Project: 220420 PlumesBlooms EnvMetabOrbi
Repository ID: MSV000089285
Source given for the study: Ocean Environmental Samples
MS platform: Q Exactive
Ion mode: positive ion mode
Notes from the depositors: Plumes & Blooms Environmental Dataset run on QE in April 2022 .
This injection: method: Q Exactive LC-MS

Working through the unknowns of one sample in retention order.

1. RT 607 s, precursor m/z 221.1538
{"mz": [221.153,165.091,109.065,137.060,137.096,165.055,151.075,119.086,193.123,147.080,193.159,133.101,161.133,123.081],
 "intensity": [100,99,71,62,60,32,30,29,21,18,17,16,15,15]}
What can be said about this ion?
Tentatively 2,6-Di-tert-butyl-1,4-benzoquinone, CC(C)(C)C1=CC(=O)C=C(C(C)(C)C)C1=O (C14H20O2, [M+H]+).
Candidates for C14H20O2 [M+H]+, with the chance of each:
- 2,6-Di-tert-butyl-1,4-benzoquinone, CC(C)(C)C1=CC(=O)C=C(C(C)(C)C)C1=O, p=0.58
- CC(C)(C)C1=CC(=O)C(C(C)(C)C)=CC1=O, p=0.07
- 2,2,5,7,8-Pentamethyl-6-chromanol, Cc1c(C)c2c(c(C)c1O)CCC(C)(C)O2, p=0.06
- 2,6-di(butan-2-yl)cyclohexa-2,5-diene-1,4-dione, CCC(C)C1=CC(=O)C=C(C(C)CC)C1=O, p=0.04
- other, p=0.25
Fragment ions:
- m/z 221.153 precursor
- m/z 193.159 C13H21O+ loss of CO
- m/z 193.123 C12H17O2+ loss of C2H4
- m/z 165.091 C10H13O2+ loss of C4H8
- m/z 161.133 C12H17+ loss of C2H4O2
- m/z 151.075 C9H11O2+ loss of C5H10
- m/z 147.080 C10H11O+ loss of C4H10O
- m/z 137.096 C9H13O+ loss of C5H8O
- m/z 137.060 C8H9O2+ loss of C6H12
- m/z 133.101 C10H13+ loss of C4H8O2
- m/z 123.081 C8H11O+ loss of C6H10O
- m/z 119.086 C9H11+
- m/z 109.065 C7H9O+

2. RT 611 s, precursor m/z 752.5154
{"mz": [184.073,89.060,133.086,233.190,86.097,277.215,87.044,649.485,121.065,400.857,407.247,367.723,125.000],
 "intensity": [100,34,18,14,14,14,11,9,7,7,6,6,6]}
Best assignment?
By mass alone: 133.086 C6H13O3+, 121.065 C8H9O+, 89.060 C4H9O2+, 87.044 C4H7O2+, 86.097 C5H12N+. Often a marker: 133.086 (polyethylene glycol unit), 89.060 (polyethylene glycol unit); isomers are possible.

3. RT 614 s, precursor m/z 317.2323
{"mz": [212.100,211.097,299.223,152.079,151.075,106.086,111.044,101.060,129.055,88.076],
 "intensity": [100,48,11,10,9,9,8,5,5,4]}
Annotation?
Ion C17H33O5+, likely [M+H]+ of C17H32O5; structure open. Much of the strong signal is not assigned to this ion.

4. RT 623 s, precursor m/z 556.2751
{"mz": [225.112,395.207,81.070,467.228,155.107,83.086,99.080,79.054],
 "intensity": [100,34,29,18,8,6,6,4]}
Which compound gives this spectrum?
Ion C27H42NO11+, likely [M+NH4]+ of C27H38O11; structure open. Likely class: Carboxylic acids and derivatives.
Candidates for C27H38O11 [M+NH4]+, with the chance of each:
- C=CC(=O)OCC(CC)(COCCC(=O)OCC(CC)(COC(=O)C=C)COC(=O)C=C)COC(=O)C=C, p=0.46
- C=CC(=O)OCCC(=O)OCC(CC)(COCC(CC)(COC(=O)C=C)COC(=O)C=C)COC(=O)C=C (in silico), p=0.04
- other, p=0.50
Fragment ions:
- m/z 467.228 C24H35O9+ loss of C3H7NO2
- m/z 395.207 C21H31O7+
- m/z 225.112 C12H17O4+
- m/z 155.107 C9H15O2+
- m/z 99.080 C6H11O+
- m/z 83.086 C6H11+
- m/z 81.070 C6H9+
- m/z 79.054 C6H7+

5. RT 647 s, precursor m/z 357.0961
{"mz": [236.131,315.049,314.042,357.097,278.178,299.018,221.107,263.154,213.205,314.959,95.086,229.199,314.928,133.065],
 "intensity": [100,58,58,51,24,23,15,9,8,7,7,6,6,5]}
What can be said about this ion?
Tentative composition C19H22BrN2+.
Fragment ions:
- m/z 357.097 precursor
- m/z 315.049 C16H16BrN2+ loss of C3H6
- m/z 314.042 C16H15BrN2+•
- m/z 299.018 C15H12BrN2+ loss of C4H10
- m/z 278.178 C19H22N2+•
- m/z 263.154 C18H19N2+ loss of CH3Br
- m/z 236.131 C16H16N2+•
- m/z 221.107 C15H13N2+
- m/z 95.086 C7H11+

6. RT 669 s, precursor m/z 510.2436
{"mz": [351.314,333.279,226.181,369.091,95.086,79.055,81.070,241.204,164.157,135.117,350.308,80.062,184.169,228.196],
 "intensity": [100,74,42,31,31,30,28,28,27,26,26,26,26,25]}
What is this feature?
By mass alone: 135.117 C10H15+, 95.086 C7H11+, 81.070 C6H9+, 79.055 C6H7+.

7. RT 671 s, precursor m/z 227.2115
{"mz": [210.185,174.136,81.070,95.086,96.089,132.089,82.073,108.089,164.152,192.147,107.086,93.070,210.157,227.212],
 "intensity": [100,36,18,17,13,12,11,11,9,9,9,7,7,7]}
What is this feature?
A weak lead: FA 10:1 amide of 1,3-diaminopropane, C13H26N2O, [M+H]+.
Fragment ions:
- m/z 227.212 precursor
- m/z 210.185 C13H24NO+ loss of NH3
- m/z 107.086 C8H11+
- m/z 95.086 C7H11+
- m/z 93.070 C7H9+
- m/z 81.070 C6H9+

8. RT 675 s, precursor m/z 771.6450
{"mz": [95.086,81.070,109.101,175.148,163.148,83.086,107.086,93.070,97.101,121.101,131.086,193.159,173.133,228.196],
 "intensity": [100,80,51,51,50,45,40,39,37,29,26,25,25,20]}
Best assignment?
By mass alone: 173.133 C13H17+, 163.148 C12H19+, 131.086 C10H11+, 121.101 C9H13+, 109.101 C8H13+, 107.086 C8H11+, 97.101 C7H13+, 95.086 C7H11+, 93.070 C7H9+, 83.086 C6H11+, 81.070 C6H9+.

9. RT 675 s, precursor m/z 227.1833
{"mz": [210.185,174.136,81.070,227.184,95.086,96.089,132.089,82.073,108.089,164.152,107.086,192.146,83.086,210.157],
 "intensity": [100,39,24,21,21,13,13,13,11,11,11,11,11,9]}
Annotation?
Precursor loses H2O + NH3 to 192.146. By mass alone: 95.086 C7H11+, 83.086 C6H11+, 81.070 C6H9+.

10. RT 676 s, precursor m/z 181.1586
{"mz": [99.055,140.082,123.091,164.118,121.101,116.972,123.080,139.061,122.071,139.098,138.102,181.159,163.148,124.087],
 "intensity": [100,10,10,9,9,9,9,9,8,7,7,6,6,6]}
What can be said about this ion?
The ion is C12H21O+. This ion alone may not settle the call. Much of the strong signal is not assigned to this ion.
